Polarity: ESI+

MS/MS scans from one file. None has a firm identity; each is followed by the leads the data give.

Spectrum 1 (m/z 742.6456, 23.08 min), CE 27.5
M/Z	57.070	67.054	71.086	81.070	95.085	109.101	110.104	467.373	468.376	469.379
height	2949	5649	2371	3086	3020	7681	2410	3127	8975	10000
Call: The ion is C44H86NO7+. Class: Glycerolipids. What was isolated is the M+2 isotope of that ion.

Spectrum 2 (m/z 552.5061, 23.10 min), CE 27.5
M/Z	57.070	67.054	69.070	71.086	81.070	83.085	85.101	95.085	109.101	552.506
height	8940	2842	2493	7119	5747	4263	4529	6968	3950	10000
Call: Low-mass fragments fit 109.101 C8H13+, 95.085 C7H11+, 85.101 C6H13+, 83.085 C6H11+, 81.070 C6H9+, 71.086 C5H11+, 69.070 C5H9+, 67.054 C5H7+, 57.070 C4H9+.

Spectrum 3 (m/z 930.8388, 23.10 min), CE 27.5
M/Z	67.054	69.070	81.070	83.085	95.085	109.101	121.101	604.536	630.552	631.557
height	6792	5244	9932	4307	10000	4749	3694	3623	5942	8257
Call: Best ion formula, uncertain: C59H110NO6+.

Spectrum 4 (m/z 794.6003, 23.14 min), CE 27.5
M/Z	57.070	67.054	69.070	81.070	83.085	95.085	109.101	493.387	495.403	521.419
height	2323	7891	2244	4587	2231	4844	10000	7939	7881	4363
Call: Low-mass fragments fit 109.101 C8H13+, 95.085 C7H11+, 83.085 C6H11+, 81.070 C6H9+, 69.070 C5H9+, 67.054 C5H7+, 57.070 C4H9+.

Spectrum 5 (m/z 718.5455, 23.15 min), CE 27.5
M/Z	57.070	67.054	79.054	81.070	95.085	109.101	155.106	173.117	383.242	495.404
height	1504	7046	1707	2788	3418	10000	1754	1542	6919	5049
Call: Best ion formula, uncertain: C39H76NO10+.
Annotated peaks: 495.404 = C30H55O5+; 383.242 = C21H35O6+; 173.117 = C9H17O3+; 155.106 = C9H15O2+; 109.101 = C8H13+; 95.085 = C7H11+; 81.070 = C6H9+; 79.054 = C6H7+; 67.054 = C5H7+; 57.070 = C4H9+

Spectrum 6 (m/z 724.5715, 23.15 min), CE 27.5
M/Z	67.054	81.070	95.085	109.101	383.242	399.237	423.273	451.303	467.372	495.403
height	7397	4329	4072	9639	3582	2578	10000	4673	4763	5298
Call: Best ion formula, uncertain: C42H78NO8+.
Annotated peaks: 495.403 = C30H55O5+; 467.372 = C28H51O5+; 423.273 = C24H39O6+; 399.237 = C21H35O7+; 383.242 = C21H35O6+; 109.101 = C8H13+; 95.085 = C7H11+; 81.070 = C6H9+; 67.054 = C5H7+

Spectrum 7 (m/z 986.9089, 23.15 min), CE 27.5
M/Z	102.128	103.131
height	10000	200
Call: Best ion formula, uncertain: C63H120NO6+. Class: Glycerolipids.

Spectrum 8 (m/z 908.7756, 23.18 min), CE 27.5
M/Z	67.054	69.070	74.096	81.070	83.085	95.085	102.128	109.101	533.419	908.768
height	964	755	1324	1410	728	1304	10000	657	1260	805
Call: The ion is C57H104NaO6+. What was isolated is the M+1 isotope of that ion.

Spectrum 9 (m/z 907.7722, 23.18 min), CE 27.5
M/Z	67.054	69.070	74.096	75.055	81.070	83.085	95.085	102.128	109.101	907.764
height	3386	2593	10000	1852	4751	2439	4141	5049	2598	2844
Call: The ion is C57H104NaO6+. Class: Glycerolipids.
Annotated peaks: 907.764 = C57H104NaO6+ (precursor); 109.101 = C8H13+; 95.085 = C7H11+; 83.085 = C6H11+; 81.070 = C6H9+; 69.070 = C5H9+; 67.054 = C5H7+

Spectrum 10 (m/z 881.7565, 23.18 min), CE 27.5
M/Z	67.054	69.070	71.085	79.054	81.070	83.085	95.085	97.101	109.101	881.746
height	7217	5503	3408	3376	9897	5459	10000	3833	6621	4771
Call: Likely formula C55H102O6 ([M+Na]+, ion C55H102NaO6+). Class: Glycerolipids.
Annotated peaks: 881.746 = C55H102NaO6+ (precursor); 109.101 = C8H13+; 97.101 = C7H13+; 95.085 = C7H11+; 83.085 = C6H11+; 81.070 = C6H9+; 79.054 = C6H7+; 71.085 = C5H11+; 69.070 = C5H9+; 67.054 = C5H7+

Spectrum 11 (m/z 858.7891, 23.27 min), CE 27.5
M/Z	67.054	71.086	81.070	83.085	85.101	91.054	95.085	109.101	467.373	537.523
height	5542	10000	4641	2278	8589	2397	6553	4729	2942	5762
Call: Low-mass fragments fit 109.101 C8H13+, 95.085 C7H11+, 91.054 C7H7+, 85.101 C6H13+, 83.085 C6H11+, 81.070 C6H9+, 71.086 C5H11+, 67.054 C5H7+.

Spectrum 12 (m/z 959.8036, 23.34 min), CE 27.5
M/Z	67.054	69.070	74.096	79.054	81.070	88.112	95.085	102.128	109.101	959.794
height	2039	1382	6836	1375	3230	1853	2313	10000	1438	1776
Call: Best ion formula, uncertain: C61H108NaO6+.

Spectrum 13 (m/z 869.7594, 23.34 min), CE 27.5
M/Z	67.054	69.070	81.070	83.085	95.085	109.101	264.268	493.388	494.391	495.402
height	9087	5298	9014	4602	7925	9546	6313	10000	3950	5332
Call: Best ion formula, uncertain: C54H102NaO6+.
Annotated peaks: 495.402 = C28H56NaO5+; 493.388 = C30H53O5+; 109.101 = C8H13+; 95.085 = C7H11+; 83.085 = C6H11+; 81.070 = C6H9+; 69.070 = C5H9+; 67.054 = C5H7+

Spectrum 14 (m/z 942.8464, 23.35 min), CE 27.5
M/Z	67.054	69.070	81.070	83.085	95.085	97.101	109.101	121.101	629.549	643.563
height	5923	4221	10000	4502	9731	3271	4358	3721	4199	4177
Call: Best ion formula, uncertain: C60H112NO6+.
Annotated peaks: 629.549 = C41H73O4+; 109.101 = C8H13+; 97.101 = C7H13+; 95.085 = C7H11+; 83.085 = C6H11+; 81.070 = C6H9+; 69.070 = C5H9+; 67.054 = C5H7+

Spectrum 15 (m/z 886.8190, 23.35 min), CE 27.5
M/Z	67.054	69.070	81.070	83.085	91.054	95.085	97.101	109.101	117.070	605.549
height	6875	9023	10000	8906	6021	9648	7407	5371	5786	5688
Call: Likely formula C57H104O5 ([M+NH4]+, ion C57H108NO5+). A better scan would help confirm this.
Annotated peaks: 605.549 = C39H73O4+; 117.070 = C9H9+; 109.101 = C8H13+; 97.101 = C7H13+; 95.085 = C7H11+; 91.054 = C7H7+; 83.085 = C6H11+; 81.070 = C6H9+; 69.070 = C5H9+; 67.054 = C5H7+
